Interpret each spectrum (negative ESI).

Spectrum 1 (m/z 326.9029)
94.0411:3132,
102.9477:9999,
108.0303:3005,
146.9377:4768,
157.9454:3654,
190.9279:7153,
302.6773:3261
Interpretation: Likely inorganic or metal-containing ion. Estimated probability 0.65. Retention 286 s. Collision energy 40.

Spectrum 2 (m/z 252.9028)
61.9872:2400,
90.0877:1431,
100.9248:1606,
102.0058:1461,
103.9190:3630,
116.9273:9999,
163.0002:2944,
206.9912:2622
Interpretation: Likely inorganic or metal-containing ion. Estimated probability 0.80. The spectrum may be mixed. Retention 286 s. Collision energy 40.

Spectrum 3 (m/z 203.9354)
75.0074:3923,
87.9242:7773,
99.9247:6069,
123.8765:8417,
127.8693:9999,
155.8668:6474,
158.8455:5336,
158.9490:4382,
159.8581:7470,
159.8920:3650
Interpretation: Likely inorganic or metal-containing ion. Estimated probability 0.80. The spectrum may be mixed. Retention 286 s. Collision energy 40.

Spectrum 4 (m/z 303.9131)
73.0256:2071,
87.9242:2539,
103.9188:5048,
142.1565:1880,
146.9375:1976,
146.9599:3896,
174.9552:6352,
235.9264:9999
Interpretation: Likely inorganic or metal-containing ion. Estimated probability 0.80. Retention 286 s. Collision energy 40.

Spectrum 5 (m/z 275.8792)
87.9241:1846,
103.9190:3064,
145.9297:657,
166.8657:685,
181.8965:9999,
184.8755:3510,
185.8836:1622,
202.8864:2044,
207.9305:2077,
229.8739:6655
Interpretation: Likely inorganic or metal-containing ion. Estimated probability 0.80. The spectrum may be mixed. Retention 287 s. Collision energy 40.

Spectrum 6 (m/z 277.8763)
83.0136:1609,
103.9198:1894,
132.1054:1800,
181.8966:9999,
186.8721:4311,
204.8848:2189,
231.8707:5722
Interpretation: Likely inorganic or metal-containing ion. Estimated probability 0.80. Retention 287 s. Collision energy 40.

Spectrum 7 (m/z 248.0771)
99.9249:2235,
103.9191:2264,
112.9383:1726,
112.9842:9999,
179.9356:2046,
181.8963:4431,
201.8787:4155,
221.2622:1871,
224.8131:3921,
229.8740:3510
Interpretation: Likely inorganic or metal-containing ion. Estimated probability 0.80. The spectrum may be mixed. Retention 287 s. Collision energy 40.

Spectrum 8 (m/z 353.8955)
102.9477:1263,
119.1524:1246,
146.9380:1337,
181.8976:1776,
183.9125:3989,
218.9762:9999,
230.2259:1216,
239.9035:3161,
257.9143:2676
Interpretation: Likely inorganic or metal-containing ion. Estimated probability 0.80. Retention 287 s. Collision energy 40.

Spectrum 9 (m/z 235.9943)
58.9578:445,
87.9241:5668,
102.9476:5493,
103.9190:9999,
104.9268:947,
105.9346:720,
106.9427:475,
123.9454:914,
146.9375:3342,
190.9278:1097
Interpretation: Likely inorganic or metal-containing ion. Estimated probability 0.80. The spectrum may be mixed. Retention 287 s. Collision energy 40.

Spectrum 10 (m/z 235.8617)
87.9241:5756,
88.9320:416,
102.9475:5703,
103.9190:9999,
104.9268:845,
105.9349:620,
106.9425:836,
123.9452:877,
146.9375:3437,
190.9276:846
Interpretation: Likely inorganic or metal-containing ion. Estimated probability 0.80. The spectrum may be mixed. Retention 287 s. Collision energy 40.

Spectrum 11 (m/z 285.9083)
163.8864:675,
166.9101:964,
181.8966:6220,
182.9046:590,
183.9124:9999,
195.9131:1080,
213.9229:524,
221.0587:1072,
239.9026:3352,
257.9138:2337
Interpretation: Likely inorganic or metal-containing ion. Estimated probability 0.80. Retention 288 s. Collision energy 40.

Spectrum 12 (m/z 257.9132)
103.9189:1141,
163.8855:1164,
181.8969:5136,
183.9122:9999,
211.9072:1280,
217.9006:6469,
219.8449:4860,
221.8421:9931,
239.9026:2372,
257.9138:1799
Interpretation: Likely inorganic or metal-containing ion. Estimated probability 0.80. Retention 288 s. Collision energy 40.

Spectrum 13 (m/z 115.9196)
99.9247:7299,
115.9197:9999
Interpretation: Likely inorganic or metal-containing ion. This scan alone may not settle the call. Estimated probability 0.78. Retention 288 s. Collision energy 40.

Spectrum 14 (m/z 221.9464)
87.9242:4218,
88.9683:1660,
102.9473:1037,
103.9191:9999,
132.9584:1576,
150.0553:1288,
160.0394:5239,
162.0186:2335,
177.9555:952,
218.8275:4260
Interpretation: Likely inorganic or metal-containing ion. Estimated probability 0.80. Retention 289 s. Collision energy 40.

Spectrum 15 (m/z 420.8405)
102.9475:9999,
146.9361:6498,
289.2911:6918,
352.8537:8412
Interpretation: Likely inorganic or metal-containing ion. Estimated probability 0.65. Retention 289 s. Collision energy 40.

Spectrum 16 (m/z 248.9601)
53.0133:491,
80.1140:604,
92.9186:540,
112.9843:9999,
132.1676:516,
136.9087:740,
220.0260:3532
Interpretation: Best ion formula, uncertain: C10H2O6P-. May be an in-source fragment. Much of the strong signal is not assigned to this ion. Retention 290 s. Collision energy 40.

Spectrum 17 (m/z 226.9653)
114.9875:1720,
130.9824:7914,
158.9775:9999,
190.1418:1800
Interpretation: Likely inorganic or metal-containing ion. This scan alone may not settle the call. Estimated probability 0.78. Retention 291 s. Collision energy 40.

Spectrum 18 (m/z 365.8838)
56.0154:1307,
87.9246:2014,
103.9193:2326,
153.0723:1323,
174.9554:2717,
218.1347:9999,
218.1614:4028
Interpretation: Likely inorganic or metal-containing ion. This scan alone may not settle the call. Estimated probability 0.78. Retention 291 s. Collision energy 40.

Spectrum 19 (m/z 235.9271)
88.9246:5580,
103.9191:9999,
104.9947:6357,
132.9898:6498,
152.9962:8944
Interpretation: Likely inorganic or metal-containing ion. This scan alone may not settle the call. Estimated probability 0.78. Retention 293 s. Collision energy 40.

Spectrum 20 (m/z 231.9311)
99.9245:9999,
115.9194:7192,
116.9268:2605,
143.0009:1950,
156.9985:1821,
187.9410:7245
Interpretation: Likely inorganic or metal-containing ion. Estimated probability 0.80. Retention 294 s. Collision energy 40.

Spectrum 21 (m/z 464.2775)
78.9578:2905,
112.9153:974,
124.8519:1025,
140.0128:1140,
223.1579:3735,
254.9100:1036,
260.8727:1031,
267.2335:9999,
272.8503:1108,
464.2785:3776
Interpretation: Ion formula C22H43NO7P-; adduct and structure open. Retention 295 s. Collision energy 40.

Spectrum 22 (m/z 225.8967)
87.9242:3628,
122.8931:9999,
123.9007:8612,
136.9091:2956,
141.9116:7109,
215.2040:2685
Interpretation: Likely inorganic or metal-containing ion. Estimated probability 0.80. Retention 297 s. Collision energy 40.

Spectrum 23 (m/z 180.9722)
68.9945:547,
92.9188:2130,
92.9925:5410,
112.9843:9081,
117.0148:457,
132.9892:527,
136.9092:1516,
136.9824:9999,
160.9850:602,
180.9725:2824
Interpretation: Likely inorganic or metal-containing ion. Estimated probability 0.80. Retention 297 s. Collision energy 40.

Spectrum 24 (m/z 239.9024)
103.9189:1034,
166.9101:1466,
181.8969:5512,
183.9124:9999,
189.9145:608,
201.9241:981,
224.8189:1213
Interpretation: Likely inorganic or metal-containing ion. Estimated probability 0.80. Retention 297 s. Collision energy 40.

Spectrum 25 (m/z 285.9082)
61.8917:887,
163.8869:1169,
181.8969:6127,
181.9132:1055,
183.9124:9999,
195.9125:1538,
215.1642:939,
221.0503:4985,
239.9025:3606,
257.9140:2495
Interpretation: Likely inorganic or metal-containing ion. Estimated probability 0.80. Retention 298 s. Collision energy 40.

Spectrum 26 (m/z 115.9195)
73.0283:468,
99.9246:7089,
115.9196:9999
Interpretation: Likely inorganic or metal-containing ion. This scan alone may not settle the call. Estimated probability 0.78. Retention 299 s. Collision energy 40.

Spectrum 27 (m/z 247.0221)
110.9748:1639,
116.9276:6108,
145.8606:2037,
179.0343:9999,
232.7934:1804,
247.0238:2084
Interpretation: Best ion formula, uncertain: C10H8NaO6-. Another ion of the same compound would help confirm this. The spectrum may be mixed. Retention 299 s. Collision energy 40.

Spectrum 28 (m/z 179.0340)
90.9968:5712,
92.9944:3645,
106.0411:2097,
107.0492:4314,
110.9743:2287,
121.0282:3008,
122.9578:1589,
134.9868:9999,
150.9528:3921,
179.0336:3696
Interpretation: C9H7O4-; most likely C9H8O4 as [M-H]-. No structure assigned. Much of the strong signal is not assigned to this ion. Retention 299 s. Collision energy 40.

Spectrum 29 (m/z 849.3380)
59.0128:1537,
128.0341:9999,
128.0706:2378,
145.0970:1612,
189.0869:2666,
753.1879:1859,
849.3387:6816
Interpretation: Unknown. Retention 300 s. Collision energy 40.

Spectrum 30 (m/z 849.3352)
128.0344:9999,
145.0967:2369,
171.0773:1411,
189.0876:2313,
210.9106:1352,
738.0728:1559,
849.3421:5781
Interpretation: Not annotated. Retention 300 s. Collision energy 40.

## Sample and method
Sample origin: Edwardsiella tarda
Mass spectrometer: Agilent 6470A
Sample metadata: medium: M9 minimal medium; time: 5 h; strain: ATCC 15947; material: Bacterial cells; treatment: exogenous L-arginine; chromatography: Normal phase; Agilent ZORBAX Eclipse Plus C18 (100 x 2.1 mm, 3.5 µm)
Study: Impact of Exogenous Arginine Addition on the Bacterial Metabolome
